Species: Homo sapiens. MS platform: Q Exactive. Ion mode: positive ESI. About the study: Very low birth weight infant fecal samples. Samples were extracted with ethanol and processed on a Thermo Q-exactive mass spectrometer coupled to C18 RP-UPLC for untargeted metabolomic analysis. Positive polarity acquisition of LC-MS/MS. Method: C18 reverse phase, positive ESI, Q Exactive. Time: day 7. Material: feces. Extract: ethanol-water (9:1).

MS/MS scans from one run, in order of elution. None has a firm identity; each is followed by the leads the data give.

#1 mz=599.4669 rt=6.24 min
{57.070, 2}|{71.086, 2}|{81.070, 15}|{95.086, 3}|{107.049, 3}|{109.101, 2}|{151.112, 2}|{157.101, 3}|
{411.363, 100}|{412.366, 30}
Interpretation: C38H63O5+; most likely C38H62O5 as [M+H]+. No structure assigned. Estimated probability 0.79.
Candidates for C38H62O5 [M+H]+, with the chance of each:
CCC(CCC(C)C1CCC2C3C(=O)C=C4CC(OC(=O)CCCCCCCC(=O)O)CCC4(C)C3CCC12C)C(C)C (in silico) (13%)
CCCCCCCCCCCCC=CC12C(=O)OC3(C)OC4(C)OC(=O)C(=CC1CCCCCCCCCCCC)C4C32 (6%)
none of these (81%)
Peak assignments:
81.070: C6H9+
411.363: C29H47O+

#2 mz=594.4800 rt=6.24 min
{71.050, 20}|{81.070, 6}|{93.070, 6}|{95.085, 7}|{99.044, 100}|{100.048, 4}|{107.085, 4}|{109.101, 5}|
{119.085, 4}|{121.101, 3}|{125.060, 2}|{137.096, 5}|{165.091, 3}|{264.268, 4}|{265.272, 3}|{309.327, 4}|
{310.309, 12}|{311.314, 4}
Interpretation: Fragments with one fitting formula: 109.101 C8H13+, 95.085 C7H11+, 93.070 C7H9+, 81.070 C6H9+, 71.050 C4H7O+.

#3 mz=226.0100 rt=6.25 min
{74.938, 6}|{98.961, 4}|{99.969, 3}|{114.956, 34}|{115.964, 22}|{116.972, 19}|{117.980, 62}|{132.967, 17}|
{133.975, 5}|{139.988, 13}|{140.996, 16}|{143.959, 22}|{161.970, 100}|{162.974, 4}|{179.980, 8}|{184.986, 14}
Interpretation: Likely inorganic or metal-containing ion. Estimated probability 0.80.

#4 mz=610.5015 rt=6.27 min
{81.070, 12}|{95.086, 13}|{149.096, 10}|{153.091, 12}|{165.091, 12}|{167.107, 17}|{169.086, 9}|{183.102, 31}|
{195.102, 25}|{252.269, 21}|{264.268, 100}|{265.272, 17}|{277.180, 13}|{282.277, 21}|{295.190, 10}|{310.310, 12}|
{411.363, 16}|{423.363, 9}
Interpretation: Fragments with one fitting formula: 95.086 C7H11+, 81.070 C6H9+.

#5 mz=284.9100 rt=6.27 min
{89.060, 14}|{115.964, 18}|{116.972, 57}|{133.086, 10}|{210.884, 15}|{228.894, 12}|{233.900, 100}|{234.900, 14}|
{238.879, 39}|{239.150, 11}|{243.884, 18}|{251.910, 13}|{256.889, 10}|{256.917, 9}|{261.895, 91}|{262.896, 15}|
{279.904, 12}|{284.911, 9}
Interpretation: Likely inorganic or metal-containing ion. Estimated probability 0.80.

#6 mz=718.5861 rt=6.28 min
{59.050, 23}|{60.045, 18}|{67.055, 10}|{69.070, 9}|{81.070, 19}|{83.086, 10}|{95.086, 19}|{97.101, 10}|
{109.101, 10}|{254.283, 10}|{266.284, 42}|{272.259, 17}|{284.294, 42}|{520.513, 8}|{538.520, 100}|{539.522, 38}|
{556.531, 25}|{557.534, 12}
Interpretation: Tentatively the lipid HexCer 34:0;O3 (C40H79NO9, [M+H]+). Estimated probability 0.52.
Peak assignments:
59.050: C3H7O+
60.045: C2H6NO+
67.055: C5H7+
69.070: C5H9+
81.070: C6H9+
83.086: C6H11+
95.086: C7H11+
97.101: C7H13+
109.101: C8H13+
254.283: C17H36N+
266.284: C18H36N+
272.259: C16H34NO2+
284.294: C18H38NO+
520.513: C34H66NO2+
538.520: C34H68NO3+
556.531: C34H70NO4+

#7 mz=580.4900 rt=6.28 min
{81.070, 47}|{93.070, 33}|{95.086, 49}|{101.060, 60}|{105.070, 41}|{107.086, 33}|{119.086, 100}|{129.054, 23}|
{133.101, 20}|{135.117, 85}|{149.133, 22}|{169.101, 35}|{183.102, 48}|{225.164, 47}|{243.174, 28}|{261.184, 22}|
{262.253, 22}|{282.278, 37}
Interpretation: Fragments with one fitting formula: 169.101 C13H13+, 149.133 C11H17+, 135.117 C10H15+, 133.101 C10H13+, 119.086 C9H11+, 107.086 C8H11+, 105.070 C8H9+, 95.086 C7H11+, 93.070 C7H9+, 81.070 C6H9+. Tentative formulas, best first: C35H66NO5+ 0.34.

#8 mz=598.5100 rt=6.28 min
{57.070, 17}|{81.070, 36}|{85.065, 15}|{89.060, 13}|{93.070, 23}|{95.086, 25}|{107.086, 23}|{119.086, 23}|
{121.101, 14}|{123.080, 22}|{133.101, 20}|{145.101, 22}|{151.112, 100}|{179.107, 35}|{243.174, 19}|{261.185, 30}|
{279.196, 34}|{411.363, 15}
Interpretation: Fragments with one fitting formula: 145.101 C11H13+, 133.101 C10H13+, 121.101 C9H13+, 119.086 C9H11+, 107.086 C8H11+, 95.086 C7H11+, 93.070 C7H9+, 89.060 C4H9O2+, 81.070 C6H9+, 57.070 C4H9+.

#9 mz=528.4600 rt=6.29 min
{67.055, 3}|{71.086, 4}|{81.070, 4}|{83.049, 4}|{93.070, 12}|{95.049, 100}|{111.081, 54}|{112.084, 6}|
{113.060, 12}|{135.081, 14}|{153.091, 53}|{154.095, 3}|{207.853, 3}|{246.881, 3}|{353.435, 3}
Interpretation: Tentative formulas, best first: C31H62NO5+ 0.53. Assuming C31H62NO5+: main product ions: 153.091 C9H13O2+, 135.081 C9H11O+, 113.060 C6H9O2+, 111.081 C7H11O+, 95.049 C6H7O+, 93.070 C7H9+.

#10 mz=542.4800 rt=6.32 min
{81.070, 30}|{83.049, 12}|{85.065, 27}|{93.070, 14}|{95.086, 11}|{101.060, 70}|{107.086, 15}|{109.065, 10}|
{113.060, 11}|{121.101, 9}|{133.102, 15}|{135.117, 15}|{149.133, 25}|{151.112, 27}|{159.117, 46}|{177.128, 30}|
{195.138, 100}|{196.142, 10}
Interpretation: Tentative formulas, best first: C32H64NO5+ 0.59. If right, neutral C32H60O5, [M+NH4]+. Assuming C32H64NO5+: main product ions: 195.138 C12H19O2+, 177.128 C12H17O+, 159.117 C12H15+, 151.112 C10H15O+, 149.133 C11H17+, 135.117 C10H15+, 133.102 C10H13+, 121.101 C9H13+, 113.060 C6H9O2+, 109.065 C7H9O+, 107.086 C8H11+, 101.060 C5H9O2+, 95.086 C7H11+, 93.070 C7H9+, 85.065 C5H9O+, 83.049 C5H7O+, 81.070 C6H9+.

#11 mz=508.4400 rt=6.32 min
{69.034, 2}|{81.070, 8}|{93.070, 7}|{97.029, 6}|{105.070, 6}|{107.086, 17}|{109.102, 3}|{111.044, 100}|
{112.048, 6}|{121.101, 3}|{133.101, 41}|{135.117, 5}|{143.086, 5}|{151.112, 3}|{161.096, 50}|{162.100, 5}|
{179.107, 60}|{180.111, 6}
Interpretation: C31H58NO4+; most likely C31H54O4 as [M+NH4]+. No structure assigned. Estimated probability 0.84.
Peak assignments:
81.070: C6H9+
93.070: C7H9+
97.029: C5H5O2+
105.070: C8H9+
107.086: C8H11+
111.044: C6H7O2+
133.101: C10H13+
135.117: C10H15+
143.086: C11H11+
161.096: C11H13O+
179.107: C11H15O2+

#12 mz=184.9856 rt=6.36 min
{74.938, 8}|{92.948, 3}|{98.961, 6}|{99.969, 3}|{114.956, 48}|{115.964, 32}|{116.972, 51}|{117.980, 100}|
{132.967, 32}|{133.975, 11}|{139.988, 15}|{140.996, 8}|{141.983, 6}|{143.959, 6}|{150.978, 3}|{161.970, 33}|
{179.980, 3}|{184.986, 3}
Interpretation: Likely inorganic or metal-containing ion. Estimated probability 0.80.

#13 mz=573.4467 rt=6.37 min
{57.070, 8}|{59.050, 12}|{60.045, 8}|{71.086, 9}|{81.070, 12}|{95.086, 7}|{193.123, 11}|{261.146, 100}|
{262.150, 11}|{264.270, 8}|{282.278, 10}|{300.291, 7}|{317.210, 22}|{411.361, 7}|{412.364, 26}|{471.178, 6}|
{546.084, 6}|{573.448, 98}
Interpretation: Fragments with one fitting formula: 95.086 C7H11+, 81.070 C6H9+, 71.086 C5H11+, 60.045 C2H6NO+, 59.050 C3H7O+, 57.070 C4H9+.

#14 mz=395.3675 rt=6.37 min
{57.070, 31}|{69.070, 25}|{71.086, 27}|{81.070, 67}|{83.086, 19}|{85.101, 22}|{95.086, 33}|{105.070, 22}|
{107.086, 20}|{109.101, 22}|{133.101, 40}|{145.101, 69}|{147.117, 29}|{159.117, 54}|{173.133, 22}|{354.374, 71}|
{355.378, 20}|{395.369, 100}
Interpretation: C29H47+; most likely C29H50O2 as [M+H-2H2O]+. No structure assigned. Class: Steroids and steroid derivatives. Estimated probability 0.85.
Peak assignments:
57.070: C4H9+
69.070: C5H9+
71.086: C5H11+
81.070: C6H9+
83.086: C6H11+
85.101: C6H13+
95.086: C7H11+
105.070: C8H9+
107.086: C8H11+
109.101: C8H13+
133.101: C10H13+
145.101: C11H13+
147.117: C11H15+
159.117: C12H15+
173.133: C13H17+
395.369: C29H47+ (precursor)

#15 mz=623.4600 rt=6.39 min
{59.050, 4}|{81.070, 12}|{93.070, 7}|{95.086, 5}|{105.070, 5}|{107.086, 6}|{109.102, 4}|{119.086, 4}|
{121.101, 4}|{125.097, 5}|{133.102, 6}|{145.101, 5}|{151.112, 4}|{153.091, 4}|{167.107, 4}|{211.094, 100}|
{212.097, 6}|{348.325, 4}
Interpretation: Tentative composition C38H64NaO5+. This ion alone may not settle the call. Estimated probability 0.53.
Peak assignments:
59.050: C3H7O+
81.070: C6H9+
93.070: C7H9+
95.086: C7H11+
105.070: C8H9+
107.086: C8H11+
119.086: C9H11+
121.101: C9H13+
125.097: C8H13O+
133.102: C10H13+
145.101: C11H13+
151.112: C10H15O+
153.091: C9H13O2+
167.107: C10H15O2+
211.094: C9H16NaO4+

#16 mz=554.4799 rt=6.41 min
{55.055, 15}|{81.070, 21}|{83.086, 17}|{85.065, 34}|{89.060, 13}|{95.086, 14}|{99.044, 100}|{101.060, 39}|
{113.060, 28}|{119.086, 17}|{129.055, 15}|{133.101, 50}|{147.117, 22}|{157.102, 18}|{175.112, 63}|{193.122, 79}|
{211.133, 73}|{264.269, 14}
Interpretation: Tentative formulas, best first: C33H64NO5+ 0.60. If right, neutral C33H60O5, [M+NH4]+. Assuming C33H64NO5+: fragment formulas: 264.269 C18H34N+, 211.133 C12H19O3+, 193.122 C12H17O2+, 175.112 C12H15O+, 157.102 C12H13+, 147.117 C11H15+, 133.101 C10H13+, 129.055 C6H9O3+, 119.086 C9H11+, 113.060 C6H9O2+, 101.060 C5H9O2+, 99.044 C5H7O2+, 95.086 C7H11+, 85.065 C5H9O+, 83.086 C6H11+, 81.070 C6H9+, 55.055 C4H7+.

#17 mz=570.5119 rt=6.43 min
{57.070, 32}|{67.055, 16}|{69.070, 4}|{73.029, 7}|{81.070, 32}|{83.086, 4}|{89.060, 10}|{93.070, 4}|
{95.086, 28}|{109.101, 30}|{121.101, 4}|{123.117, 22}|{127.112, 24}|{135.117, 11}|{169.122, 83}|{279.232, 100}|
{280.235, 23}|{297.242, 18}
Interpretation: Tentative composition C34H68NO5+. Estimated probability 0.59.
Peak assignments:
57.070: C4H9+
67.055: C5H7+
73.029: C3H5O2+
81.070: C6H9+
83.086: C6H11+
93.070: C7H9+
95.086: C7H11+
109.101: C8H13+
123.117: C9H15+
127.112: C8H15O+
135.117: C10H15+
169.122: C10H17O2+
279.232: C18H31O2+
297.242: C18H33O3+

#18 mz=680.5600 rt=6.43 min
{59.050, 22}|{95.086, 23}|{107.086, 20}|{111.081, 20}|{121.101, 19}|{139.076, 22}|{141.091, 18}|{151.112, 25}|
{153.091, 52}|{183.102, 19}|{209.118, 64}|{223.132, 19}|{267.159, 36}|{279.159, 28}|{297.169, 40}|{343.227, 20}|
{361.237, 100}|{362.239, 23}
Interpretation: Tentative formulas, best first: C37H79NO7P+ 0.56. If right, neutral C37H78NO7P, [M+H]+. Assuming C37H79NO7P+: fragment formulas: 279.159 C16H23O4+, 267.159 C15H23O4+, 223.132 C13H19O3+, 209.118 C12H17O3+, 183.102 C10H15O3+, 153.091 C9H13O2+, 151.112 C10H15O+, 141.091 C8H13O2+, 139.076 C8H11O2+, 121.101 C9H13+, 111.081 C7H11O+, 107.086 C8H11+, 95.086 C7H11+, 59.050 C3H7O+.

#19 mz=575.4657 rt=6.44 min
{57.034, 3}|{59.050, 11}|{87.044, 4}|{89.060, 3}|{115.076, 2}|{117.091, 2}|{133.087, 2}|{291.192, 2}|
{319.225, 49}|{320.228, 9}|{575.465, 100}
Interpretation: Tentative composition C34H64NaO5+. This ion alone may not settle the call. Estimated probability 0.75.
Peak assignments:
57.034: C3H5O+
59.050: C3H7O+
87.044: C4H7O2+
291.192: C16H28NaO3+
319.225: C18H32NaO3+
575.465: C34H64NaO5+ (precursor)

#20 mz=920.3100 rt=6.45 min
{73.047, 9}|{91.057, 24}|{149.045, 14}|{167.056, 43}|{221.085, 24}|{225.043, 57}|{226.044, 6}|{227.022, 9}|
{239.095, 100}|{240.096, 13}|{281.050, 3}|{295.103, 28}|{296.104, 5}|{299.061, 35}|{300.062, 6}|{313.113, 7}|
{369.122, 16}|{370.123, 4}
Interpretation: Likely siloxane background ion. Estimated probability 0.95.

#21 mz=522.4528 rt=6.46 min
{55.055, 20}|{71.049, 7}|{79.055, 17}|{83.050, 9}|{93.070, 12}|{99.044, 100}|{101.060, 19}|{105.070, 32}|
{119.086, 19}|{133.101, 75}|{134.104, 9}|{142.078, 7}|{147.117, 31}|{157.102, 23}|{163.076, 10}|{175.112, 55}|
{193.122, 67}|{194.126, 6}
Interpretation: Tentative formulas, best first: C32H60NO4+ 0.67. Assuming C32H60NO4+: fragment formulas: 193.122 C12H17O2+, 175.112 C12H15O+, 163.076 C10H11O2+, 157.102 C12H13+, 147.117 C11H15+, 133.101 C10H13+, 119.086 C9H11+, 105.070 C8H9+, 101.060 C5H9O2+, 99.044 C5H7O2+, 93.070 C7H9+, 83.050 C5H7O+, 79.055 C6H7+, 71.049 C4H7O+, 55.055 C4H7+.

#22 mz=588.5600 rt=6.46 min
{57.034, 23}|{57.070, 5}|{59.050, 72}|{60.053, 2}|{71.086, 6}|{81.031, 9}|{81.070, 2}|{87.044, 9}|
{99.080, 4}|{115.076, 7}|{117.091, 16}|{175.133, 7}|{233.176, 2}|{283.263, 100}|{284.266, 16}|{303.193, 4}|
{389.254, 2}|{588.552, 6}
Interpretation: Tentative composition C35H74NO5+. This scan alone may not settle the call. Estimated probability 0.64.
Candidates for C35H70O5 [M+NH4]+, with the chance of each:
2-[2-(2-tridecoxyethoxy)ethoxy]ethyl hexadecanoate, CCCCCCCCCCCCCCCC(=O)OCCOCCOCCOCCCCCCCCCCCCC (27%)
none of these (73%)
Peak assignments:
57.034: C3H5O+
57.070: C4H9+
59.050: C3H7O+
71.086: C5H11+
87.044: C4H7O2+
99.080: C6H11O+
115.076: C6H11O2+
117.091: C6H13O2+
175.133: C9H19O3+
283.263: C18H35O2+
588.552: C35H74NO5+ (precursor)

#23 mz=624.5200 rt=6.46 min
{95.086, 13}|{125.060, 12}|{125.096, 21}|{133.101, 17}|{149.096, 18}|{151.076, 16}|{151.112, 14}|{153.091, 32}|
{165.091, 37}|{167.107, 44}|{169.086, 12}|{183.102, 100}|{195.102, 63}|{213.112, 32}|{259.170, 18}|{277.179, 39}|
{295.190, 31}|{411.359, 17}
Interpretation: Tentative composition C37H70NO6+. Estimated probability 0.52.
Peak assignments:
95.086: C7H11+
125.060: C7H9O2+
125.096: C8H13O+
133.101: C10H13+
149.096: C10H13O+
151.076: C9H11O2+
151.112: C10H15O+
153.091: C9H13O2+
165.091: C10H13O2+
167.107: C10H15O2+
169.086: C9H13O3+
183.102: C10H15O3+
195.102: C11H15O3+
213.112: C11H17O4+
259.170: C17H23O2+
277.179: C17H25O3+
295.190: C17H27O4+

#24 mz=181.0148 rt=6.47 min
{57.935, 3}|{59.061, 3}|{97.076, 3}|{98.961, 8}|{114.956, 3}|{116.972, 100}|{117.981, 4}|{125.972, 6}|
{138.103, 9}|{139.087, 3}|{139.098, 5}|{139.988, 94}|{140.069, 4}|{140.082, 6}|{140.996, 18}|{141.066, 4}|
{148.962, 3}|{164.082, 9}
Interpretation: Likely nickel adduct ion: NiC6H9N3+. Estimated probability 0.54.

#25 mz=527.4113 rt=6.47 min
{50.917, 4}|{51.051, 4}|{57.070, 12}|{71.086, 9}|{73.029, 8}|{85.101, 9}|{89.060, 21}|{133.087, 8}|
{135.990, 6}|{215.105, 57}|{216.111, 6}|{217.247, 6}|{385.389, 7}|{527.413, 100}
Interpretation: Fragments with one fitting formula: 133.087 C6H13O3+, 89.060 C4H9O2+, 85.101 C6H13+, 73.029 C3H5O2+, 71.086 C5H11+, 57.070 C4H9+.
